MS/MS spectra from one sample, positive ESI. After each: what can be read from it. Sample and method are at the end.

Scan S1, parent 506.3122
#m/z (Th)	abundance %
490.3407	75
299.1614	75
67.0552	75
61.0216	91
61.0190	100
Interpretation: Composition C28H44NO7+; not identified further. Another ion of the same compound would help confirm this. Some main peaks are unassigned, so the spectrum may be mixed. CE 30.

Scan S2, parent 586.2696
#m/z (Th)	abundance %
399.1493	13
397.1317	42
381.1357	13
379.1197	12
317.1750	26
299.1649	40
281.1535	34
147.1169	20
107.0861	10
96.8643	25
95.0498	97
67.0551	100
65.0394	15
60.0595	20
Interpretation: Fragments with one fitting formula: 107.0861 C8H11+, 95.0498 C6H7O+, 67.0551 C5H7+, 65.0394 C5H5+. CE 30.

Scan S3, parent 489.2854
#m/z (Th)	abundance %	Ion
317.1753	22	C19H25O4+ (loss of C9H16O3)
299.1645	42
283.1692	7
281.1538	28
273.1487	8
211.1482	11
205.0864	7	C12H13O3+
197.1321	8
159.1168	11	C12H15+
147.1168	16	C11H15+
107.0858	12	C8H11+
95.0498	87	C6H7O+
67.0551	100	C5H7+
65.0395	15	C5H5+
Interpretation: Tentatively CC1=C(CO)C(=O)OC(C(C)C2CCC3C4CC5OC56C(O)CCC(=O)C6(CO)C4CCC23C)C1 or a related isomer (C28H40O7, [M+H]+). CE 30.
Candidates for C28H40O7 [M+H]+, with the chance of each: Viscosalactone B, CC1=C(CO)C(=O)OC(C(C)C2CCC3C4CC5OC56C(O)C(O)CC(=O)C6(C)C4CCC23C)C1 11%; CC1=C(CO)C(=O)OC(C(C)C2CCC3(O)C4CC5OC56CC(O)CC(=O)C6(C)C4CCC23C)C1 5%; CC1=C(CO)C(=O)OC(C(C)C2CCC3C4CC5OC56C(O)CCC(=O)C6(CO)C4CCC23C)C1 4%; none of these 80%

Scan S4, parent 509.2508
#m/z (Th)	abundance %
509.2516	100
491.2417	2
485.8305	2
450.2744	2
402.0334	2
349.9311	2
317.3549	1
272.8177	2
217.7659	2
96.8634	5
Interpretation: Composition C28H38NaO7+; not identified further. Another ion of the same compound would help confirm this. CE 30.

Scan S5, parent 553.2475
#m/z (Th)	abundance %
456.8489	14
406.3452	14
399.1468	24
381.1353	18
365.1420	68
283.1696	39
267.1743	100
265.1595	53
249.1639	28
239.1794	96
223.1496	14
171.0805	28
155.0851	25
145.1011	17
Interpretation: Unknown. CE 30.

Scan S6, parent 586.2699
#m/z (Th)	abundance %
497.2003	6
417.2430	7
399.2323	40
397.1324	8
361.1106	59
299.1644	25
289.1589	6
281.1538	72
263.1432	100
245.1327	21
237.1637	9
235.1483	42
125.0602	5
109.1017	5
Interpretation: Fragments with one fitting formula: 125.0602 C7H9O2+, 109.1017 C8H13+. CE 30.

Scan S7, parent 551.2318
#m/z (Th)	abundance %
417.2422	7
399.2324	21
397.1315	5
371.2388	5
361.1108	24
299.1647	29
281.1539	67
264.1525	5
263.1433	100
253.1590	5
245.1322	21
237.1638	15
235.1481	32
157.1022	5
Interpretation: Best ion formula, uncertain: C28H39O9S+. CE 30.

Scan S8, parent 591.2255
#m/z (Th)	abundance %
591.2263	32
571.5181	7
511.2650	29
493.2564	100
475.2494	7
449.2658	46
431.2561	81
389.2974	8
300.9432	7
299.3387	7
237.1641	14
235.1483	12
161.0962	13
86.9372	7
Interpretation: Best ion formula, uncertain: C28H40NaO10S+. CE 30.

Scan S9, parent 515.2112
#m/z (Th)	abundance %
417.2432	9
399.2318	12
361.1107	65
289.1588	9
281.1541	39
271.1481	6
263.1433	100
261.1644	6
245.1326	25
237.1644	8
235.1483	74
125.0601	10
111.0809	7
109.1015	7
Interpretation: Fragments with one fitting formula: 125.0601 C7H9O2+, 111.0809 C7H11O+, 109.1015 C8H13+. CE 30.

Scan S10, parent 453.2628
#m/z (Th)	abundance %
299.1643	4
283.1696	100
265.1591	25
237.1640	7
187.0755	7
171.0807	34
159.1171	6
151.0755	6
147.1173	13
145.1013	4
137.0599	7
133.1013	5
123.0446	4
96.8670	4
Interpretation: Fragments with one fitting formula: 159.1171 C12H15+, 147.1173 C11H15+, 133.1013 C10H13+. CE 30.

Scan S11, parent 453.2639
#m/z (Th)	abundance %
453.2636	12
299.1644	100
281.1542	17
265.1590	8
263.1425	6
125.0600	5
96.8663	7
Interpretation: Candidate ion formulas, none certain: C22H38N4O4P+ 0.13. Fragments with one fitting formula: 125.0600 C7H9O2+. CE 30.

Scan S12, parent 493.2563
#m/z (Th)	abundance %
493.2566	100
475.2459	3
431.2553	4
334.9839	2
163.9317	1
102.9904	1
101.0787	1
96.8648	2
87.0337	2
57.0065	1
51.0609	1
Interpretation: Best ion formula, uncertain: C28H38NaO6+. Another ion of the same compound would help confirm this. CE 30.

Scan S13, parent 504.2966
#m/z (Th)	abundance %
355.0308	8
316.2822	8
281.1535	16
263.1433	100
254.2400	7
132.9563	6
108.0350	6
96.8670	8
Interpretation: Composition C28H42NO7+; not identified further. CE 30.

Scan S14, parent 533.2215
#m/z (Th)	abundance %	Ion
519.9592	7
379.1213	91
299.1645	54
281.1541	100	C19H21O2+
263.1435	73	C19H19O+
253.1581	14
245.1318	9
239.1426	8
235.1479	18
221.1323	15
211.1481	16
197.1330	45	C15H17+
123.0807	9	C8H11O+
101.0856	6
Interpretation: Best ion formula, uncertain: C28H37O8S+. CE 30.

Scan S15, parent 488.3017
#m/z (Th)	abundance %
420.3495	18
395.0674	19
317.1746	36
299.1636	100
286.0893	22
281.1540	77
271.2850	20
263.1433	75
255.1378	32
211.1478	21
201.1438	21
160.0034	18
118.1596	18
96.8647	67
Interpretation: C28H42NO6+; most likely C28H38O6 as [M+NH4]+. No structure assigned. CE 30.
